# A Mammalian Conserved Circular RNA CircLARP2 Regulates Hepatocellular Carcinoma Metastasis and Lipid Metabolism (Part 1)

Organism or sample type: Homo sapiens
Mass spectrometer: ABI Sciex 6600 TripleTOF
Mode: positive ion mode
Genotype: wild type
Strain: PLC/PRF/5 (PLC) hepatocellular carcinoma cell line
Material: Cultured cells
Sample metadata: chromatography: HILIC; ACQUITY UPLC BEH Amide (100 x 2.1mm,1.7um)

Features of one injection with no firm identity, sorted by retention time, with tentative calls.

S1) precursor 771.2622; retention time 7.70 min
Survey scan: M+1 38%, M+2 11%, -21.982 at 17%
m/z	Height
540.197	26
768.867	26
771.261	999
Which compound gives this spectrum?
Tentative composition C28H48N2NaO21+. This ion alone may not settle the call. Estimated probability 0.74.

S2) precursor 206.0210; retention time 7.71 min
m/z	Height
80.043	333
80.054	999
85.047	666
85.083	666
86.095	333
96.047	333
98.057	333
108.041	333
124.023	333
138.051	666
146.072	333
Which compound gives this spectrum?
Tentative composition C6H9NO5P+. May be an in-source fragment. Some main peaks are unassigned, so the spectrum may be mixed.

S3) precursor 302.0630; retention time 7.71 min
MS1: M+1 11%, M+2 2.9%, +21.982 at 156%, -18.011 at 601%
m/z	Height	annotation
80.050	111	C5H6N+
81.034	105	C5H5O+
84.042	263
96.045	55	C5H6NO+
98.062	278
98.986	116
108.044	629	C6H6NO+
109.030	187
122.055	39
124.039	65	C6H6NO2+
126.053	999	C6H8NO2+
138.058	212
140.996	86	C2H6O5P+
144.069	51
150.055	193	C8H8NO2+
168.063	325
206.022	589	C6H9NO5P+
248.037	79
What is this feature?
Likely N-Acetyl-D-Glucosamine 6-Phosphate, CC(=O)NC1C(O)OC(COP(=O)(O)O)C(O)C1O (C8H16NO9P, [M+H]+). Estimated probability 0.71.
Possible structures for C8H16NO9P [M+H]+ (probability): N-Acetyl-D-Glucosamine 6-Phosphate, CC(=O)NC1C(O)OC(COP(=O)(O)O)C(O)C1O (0.71); CC(=O)NC(C=O)C(O)C(O)C(O)COP(=O)(O)O (0.03); not listed (0.26)

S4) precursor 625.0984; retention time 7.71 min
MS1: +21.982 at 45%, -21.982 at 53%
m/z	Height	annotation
86.097	30
112.043	30
112.053	45
138.055	30
186.074	30
204.084	74	C6H15NNaO5+
226.070	88	C10H12NO5+
306.035	89
324.039	999
607.055	30
607.083	30
Best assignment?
[2M+Na]+ of C8H16NO9P; best candidate, uncertain: N-Acetyl-D-Glucosamine 6-Phosphate, CC(=O)NC1C(O)OC(COP(=O)(O)O)C(O)C1O. This ion alone may not settle the call. Estimated probability 0.66.

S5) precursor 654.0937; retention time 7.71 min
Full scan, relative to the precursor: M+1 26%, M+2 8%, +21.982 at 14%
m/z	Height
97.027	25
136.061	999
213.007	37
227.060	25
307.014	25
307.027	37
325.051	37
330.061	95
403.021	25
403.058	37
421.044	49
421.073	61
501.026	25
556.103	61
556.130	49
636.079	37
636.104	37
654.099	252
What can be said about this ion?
Likely formula C19H25N7O15P2 ([M+H]+, ion C19H26N7O15P2+). Estimated probability 0.73.
Possible structures for C19H25N7O15P2 [M+H]+ (probability): Nc1ncnc2c1ncn2C1OC(COP(=O)(O)O)C(OP(=O)(O)OCC2OC(n3ccc(=O)[nH]c3=O)C(O)C2O)C1O (0.08); Nc1ncnc2c1ncn2C1OC(CO)C(OP(=O)(O)OCC2OC(n3ccc(=O)[nH]c3=O)C(O)C2OP(=O)(O)O)C1O (0.08); not listed (0.84)

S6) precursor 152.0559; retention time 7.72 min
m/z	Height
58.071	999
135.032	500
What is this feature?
Tentative composition C4H10NO5+. May be an in-source fragment. Some main peaks are unassigned, so the spectrum may be mixed.

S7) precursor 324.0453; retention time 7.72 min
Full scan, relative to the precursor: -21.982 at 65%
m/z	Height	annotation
84.041	133	C2H7NNaO+
112.050	814
120.966	484
126.061	266
138.060	200
148.029	133
148.041	133
162.978	473
190.039	554
208.056	266
208.072	266
223.007	266
226.072	999
228.995	133
244.068	133
246.996	266	C6H9NaO7P+
288.019	200
306.033	570	C8H14NNaO8P+
What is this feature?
Tentative composition C8H16NNaO9P+. Estimated probability 0.66.
Possible structures for C8H16NO9P [M+Na]+ (probability): N-Acetyl-D-Glucosamine 6-Phosphate, CC(=O)NC1C(O)OC(COP(=O)(O)O)C(O)C1O (0.26); N-Acetyl-glucosamine 1-phosphate, CC(=O)NC1C(OP(=O)(O)O)OC(CO)C(O)C1O (0.07); not listed (0.67)

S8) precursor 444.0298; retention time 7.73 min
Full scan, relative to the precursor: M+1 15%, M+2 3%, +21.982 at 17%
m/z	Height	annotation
97.028	74	C5H5O2+
135.025	39
152.055	999
Which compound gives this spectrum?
Likely Guanosine diphosphate, Nc1nc(=O)c2ncn(C3OC(COP(=O)(O)OP(=O)(O)O)C(O)C3O)c2[nH]1 (C10H15N5O11P2, [M+H]+). Likely class: Purine nucleotides. Estimated probability 0.74.
Possible structures for C10H15N5O11P2 [M+H]+ (probability): Guanosine diphosphate, Nc1nc(=O)c2ncn(C3OC(COP(=O)(O)OP(=O)(O)O)C(O)C3O)c2[nH]1 (0.74); not listed (0.26)

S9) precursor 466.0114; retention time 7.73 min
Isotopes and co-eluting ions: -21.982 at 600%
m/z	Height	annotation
70.063	118
97.026	353	C3H6NaO2+
126.056	118
127.059	118
147.075	118
152.062	353
174.029	353
174.040	588
174.058	118
181.055	118
198.976	235
200.931	999
204.078	118	C8H15NO3P+
205.085	118
216.989	663
288.064	235
296.964	588
314.971	235
Best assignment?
Tentative composition C10H15N5NaO11P2+. A better scan would help confirm this. Estimated probability 0.89.

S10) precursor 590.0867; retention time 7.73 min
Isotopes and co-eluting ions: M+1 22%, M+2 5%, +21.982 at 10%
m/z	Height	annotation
56.051	24
70.066	48	C4H8N+
152.057	999
152.885	24
248.075	24
298.047	24
346.035	48
349.163	24
426.985	24
427.987	24
428.008	24
444.031	554	C10H16N5O11P2+
462.208	24
469.146	24
473.172	24
572.076	24
588.190	24
590.089	24	C16H26N5O15P2+ precursor
Which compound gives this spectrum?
[M+H]+ of C16H25N5O15P2; a weak lead is GDP-L-fucose, CC1OC(OP(=O)(O)OP(=O)(O)OCC2OC(n3cnc4c(=O)[nH]c(N)nc43)C(O)C2O)C(O)C(O)C1O or something close to it. Estimated probability 0.60.
Possible structures for C16H25N5O15P2 [M+H]+ (probability): GDP-L-fucose, CC1OC(OP(=O)(O)OP(=O)(O)OCC2OC(n3cnc4c(=O)[nH]c(N)nc43)C(O)C2O)C(O)C(O)C1O (0.60); CC(OP(=O)(OCC1OC(n2cnc3c(=O)[nH]c(N)nc32)C(O)C1O)OP(=O)(O)O)C(O)C(O)C(O)C=O (0.08); not listed (0.32)

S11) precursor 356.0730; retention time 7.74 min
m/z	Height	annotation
70.063	250
72.043	250
76.040	500	C2H6NO2+
84.044	999	C4H6NO+
84.078	500
85.079	500
86.099	500
124.009	999
130.051	500	C5H8NO3+
181.025	999	C7H5N2O4+
184.070	250	C7H10N3O3+
184.962	250
188.061	250
218.019	500
227.018	250	C9H7O7+
227.033	500	C5H11N2O6S+
227.060	250
339.057	500
What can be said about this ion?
[M+H]+ of C10H17N3O9S; a weak lead is Glutathionesulfonic acid, NC(CCC(=O)NC(CS(=O)(=O)O)C(=O)NCC(=O)O)C(=O)O or something close to it. A better scan would help confirm this. Estimated probability 0.70.
Possible structures for C10H17N3O9S [M+H]+ (probability): Glutathionesulfonic acid, NC(CCC(=O)NC(CS(=O)(=O)O)C(=O)NCC(=O)O)C(=O)O (0.70); not listed (0.30)

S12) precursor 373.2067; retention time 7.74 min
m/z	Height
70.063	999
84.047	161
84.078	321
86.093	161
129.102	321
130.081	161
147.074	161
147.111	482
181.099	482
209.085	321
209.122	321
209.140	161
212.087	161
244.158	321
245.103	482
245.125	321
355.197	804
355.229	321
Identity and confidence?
Tentative composition C16H29N4O6+.

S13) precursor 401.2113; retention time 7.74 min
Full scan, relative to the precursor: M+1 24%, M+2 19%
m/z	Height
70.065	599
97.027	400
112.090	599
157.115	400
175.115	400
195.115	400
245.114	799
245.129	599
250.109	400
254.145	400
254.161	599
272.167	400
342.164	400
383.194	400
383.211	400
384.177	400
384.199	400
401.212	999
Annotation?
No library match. Formula: undetermined. Neutral losses: C5H7NO3 to 272.167. By mass alone: 70.065 C4H8N+. Commonly read as 70.065 (proline immonium), though other structures fit.

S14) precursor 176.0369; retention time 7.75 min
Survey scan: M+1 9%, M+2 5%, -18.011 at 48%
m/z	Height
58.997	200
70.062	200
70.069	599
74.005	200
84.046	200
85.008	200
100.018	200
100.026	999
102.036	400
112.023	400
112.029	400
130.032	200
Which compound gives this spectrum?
Tentative composition C6H10NO3S+. The call may need more than this one scan. Some main peaks are unassigned, so the spectrum may be mixed.

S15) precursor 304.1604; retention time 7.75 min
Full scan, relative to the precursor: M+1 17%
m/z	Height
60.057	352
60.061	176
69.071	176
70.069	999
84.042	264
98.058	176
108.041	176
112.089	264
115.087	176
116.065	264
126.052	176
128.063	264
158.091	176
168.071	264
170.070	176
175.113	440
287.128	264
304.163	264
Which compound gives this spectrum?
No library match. Formula: undetermined. By mass alone: 115.087 C5H11N2O+, 69.071 C5H9+.

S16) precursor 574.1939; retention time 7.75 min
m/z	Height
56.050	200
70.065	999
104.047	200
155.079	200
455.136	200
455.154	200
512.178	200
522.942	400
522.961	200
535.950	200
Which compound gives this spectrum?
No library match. Formula: undetermined. By mass alone: 70.065 C4H8N+, 56.050 C3H6N+. Commonly read as 70.065 (proline immonium), though other structures fit. The spectrum may be mixed.

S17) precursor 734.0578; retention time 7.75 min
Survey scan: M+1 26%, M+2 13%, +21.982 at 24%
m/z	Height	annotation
97.030	159
136.058	684
213.089	80
227.065	80
227.082	80
232.072	80
250.091	80
348.069	602
408.772	80
410.034	780
410.057	80
428.046	999
506.043	80
508.008	239
508.024	159
581.008	80
604.030	239
691.060	159	C18H26N6O17P3+
Identity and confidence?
Likely formula C19H26N7O18P3 ([M+H]+, ion C19H27N7O18P3+). A better scan would help confirm this. Estimated probability 0.74.
Possible structures for C19H26N7O18P3 [M+H]+ (probability): Nc1ncnc2c1ncn2C1OC(COP(=O)(O)OP(=O)(O)OP(=O)(O)OCC2OC(n3ccc(=O)[nH]c3=O)C(O)C2O)C(O)C1O (0.12); Nc1ncnc2c1ncn2C1OC(CO)C(OP(=O)(O)OP(=O)(O)OP(=O)(O)OCC2OC(n3ccc(=O)[nH]c3=O)C(O)C2O)C1O (0.05); not listed (0.83)

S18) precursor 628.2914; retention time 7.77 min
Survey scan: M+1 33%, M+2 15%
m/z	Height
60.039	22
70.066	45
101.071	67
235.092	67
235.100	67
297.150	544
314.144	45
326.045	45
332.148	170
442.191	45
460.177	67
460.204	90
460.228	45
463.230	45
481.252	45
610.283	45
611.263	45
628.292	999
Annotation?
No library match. Candidate ion formulas, none certain: C25H46N3O15+ (88% of fragment height). By mass alone: 101.071 C4H9N2O+, 70.066 C4H8N+.

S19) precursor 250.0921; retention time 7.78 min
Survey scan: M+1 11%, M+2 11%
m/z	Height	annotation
57.034	121	C3H5O+
57.990	121
58.992	121
69.036	121
70.064	121
73.023	121
84.043	121
86.986	121
88.020	121
97.026	999
98.977	121
100.022	363
112.022	484
136.061	363	C5H6N5+
140.020	829
158.031	363
186.022	604
250.096	363	C10H12N5O3+ precursor
Identity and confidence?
Tentative composition C10H12N5O3+. May be an in-source fragment. Estimated probability 0.57.

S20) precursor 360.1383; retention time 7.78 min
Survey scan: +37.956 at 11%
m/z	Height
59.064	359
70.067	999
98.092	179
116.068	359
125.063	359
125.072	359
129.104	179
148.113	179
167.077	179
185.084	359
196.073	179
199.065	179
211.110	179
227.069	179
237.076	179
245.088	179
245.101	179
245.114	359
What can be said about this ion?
Tentative composition C14H22N3O8+. This ion alone may not settle the call.

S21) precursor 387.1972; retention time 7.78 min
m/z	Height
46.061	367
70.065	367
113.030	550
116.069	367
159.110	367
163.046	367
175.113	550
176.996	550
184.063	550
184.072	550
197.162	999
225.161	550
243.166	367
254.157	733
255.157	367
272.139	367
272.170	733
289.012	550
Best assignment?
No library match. Formula: undetermined. Neutral losses: C5H8O4 to 255.157. By mass alone: 116.069 C5H10NO2+, 70.065 C4H8N+. Commonly read as 70.065 (proline immonium), though other structures fit. The spectrum may be mixed.

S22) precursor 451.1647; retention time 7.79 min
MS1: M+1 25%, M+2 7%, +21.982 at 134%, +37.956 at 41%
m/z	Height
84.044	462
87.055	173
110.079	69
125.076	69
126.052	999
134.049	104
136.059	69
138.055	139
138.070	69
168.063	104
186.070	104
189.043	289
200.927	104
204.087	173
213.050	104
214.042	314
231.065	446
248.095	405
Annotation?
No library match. Formula: undetermined. By mass alone: 87.055 C3H7N2O+, 84.044 C4H6NO+. Commonly read as 84.044 (glutamate or glutamine fragment), though other structures fit.

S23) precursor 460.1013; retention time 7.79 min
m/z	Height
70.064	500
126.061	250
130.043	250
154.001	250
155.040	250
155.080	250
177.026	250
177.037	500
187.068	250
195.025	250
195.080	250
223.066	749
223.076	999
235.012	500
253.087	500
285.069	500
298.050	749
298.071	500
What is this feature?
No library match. Candidate ion formulas, none certain: C17H22N3O10S+ (86% of fragment height). Neutral losses: C6H10O5 to 298.050.

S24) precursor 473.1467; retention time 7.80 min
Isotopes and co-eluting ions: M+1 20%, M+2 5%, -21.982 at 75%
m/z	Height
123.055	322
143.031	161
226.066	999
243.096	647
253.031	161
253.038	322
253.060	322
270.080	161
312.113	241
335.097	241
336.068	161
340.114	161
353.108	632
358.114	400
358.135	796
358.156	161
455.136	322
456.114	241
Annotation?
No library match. Formula: undetermined. Neutral losses: H2O to 455.136.

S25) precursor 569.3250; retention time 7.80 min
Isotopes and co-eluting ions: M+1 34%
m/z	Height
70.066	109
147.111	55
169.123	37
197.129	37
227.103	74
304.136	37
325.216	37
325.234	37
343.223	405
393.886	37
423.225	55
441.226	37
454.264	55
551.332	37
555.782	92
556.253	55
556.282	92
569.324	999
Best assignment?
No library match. Formula: undetermined. By mass alone: 169.123 C10H17O2+, 147.111 C6H15N2O2+, 70.066 C4H8N+. Commonly read as 70.066 (proline immonium), though other structures fit.
